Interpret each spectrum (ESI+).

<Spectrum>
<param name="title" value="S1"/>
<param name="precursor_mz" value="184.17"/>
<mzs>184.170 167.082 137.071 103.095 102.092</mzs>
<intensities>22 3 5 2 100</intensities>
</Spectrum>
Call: Not annotated. Eluted at 262 s.

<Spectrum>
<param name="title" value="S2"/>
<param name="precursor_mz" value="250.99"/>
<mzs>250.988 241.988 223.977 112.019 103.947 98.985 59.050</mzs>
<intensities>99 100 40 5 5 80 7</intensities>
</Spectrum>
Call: Likely inorganic or metal-containing ion. (p = 0.80). Eluted at 268 s.

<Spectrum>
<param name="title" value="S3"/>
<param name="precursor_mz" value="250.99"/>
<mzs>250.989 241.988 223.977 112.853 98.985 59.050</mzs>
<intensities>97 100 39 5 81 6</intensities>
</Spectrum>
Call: Likely inorganic or metal-containing ion. (p = 0.80). Eluted at 278 s.

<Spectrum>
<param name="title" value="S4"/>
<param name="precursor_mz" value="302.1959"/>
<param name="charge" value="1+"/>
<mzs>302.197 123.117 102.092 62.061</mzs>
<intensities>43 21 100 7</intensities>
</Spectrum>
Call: By mass alone: 123.117 C9H15+, 102.092 C5H12NO+, 62.061 C2H8NO+. Eluted at 274 s.

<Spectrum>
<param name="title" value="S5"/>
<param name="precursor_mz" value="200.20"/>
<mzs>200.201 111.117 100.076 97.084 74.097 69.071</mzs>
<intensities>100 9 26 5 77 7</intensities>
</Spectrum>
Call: By mass alone: 111.117 C8H15+, 100.076 C5H10NO+, 74.097 C4H12N+, 69.071 C5H9+. Eluted at 269 s.

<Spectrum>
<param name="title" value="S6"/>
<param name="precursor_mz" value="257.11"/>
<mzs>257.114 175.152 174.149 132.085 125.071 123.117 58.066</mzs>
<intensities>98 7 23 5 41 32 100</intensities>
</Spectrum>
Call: By mass alone: 58.066 C3H8N+. Eluted at 274 s.

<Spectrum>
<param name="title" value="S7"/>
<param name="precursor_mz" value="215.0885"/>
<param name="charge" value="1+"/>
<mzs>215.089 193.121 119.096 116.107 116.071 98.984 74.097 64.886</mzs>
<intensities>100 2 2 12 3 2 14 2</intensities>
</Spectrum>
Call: Not annotated. Eluted at 272 s.

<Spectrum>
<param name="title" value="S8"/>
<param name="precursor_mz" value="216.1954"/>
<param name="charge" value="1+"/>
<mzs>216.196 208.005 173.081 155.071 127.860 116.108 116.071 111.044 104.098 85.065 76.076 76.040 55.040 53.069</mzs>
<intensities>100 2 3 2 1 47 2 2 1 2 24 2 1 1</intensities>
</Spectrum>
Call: By mass alone: 116.071 C5H10NO2+, 76.076 C3H10NO+. Eluted at 260 s.

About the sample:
Source: Mesorhizobium_sp
MS platform: Q Exactive
Study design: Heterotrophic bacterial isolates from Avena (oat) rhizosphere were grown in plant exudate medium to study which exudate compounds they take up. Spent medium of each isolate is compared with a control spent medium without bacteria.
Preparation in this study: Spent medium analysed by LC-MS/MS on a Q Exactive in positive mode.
Method: Q Exactive, positive mode, LC-MS/MS
Strain: URHA0056
Material: spent medium
Treatment: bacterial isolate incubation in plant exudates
Study: Avena isolates exudates uptake
Tags: Avena, isolates, exudates, uptake
Accession: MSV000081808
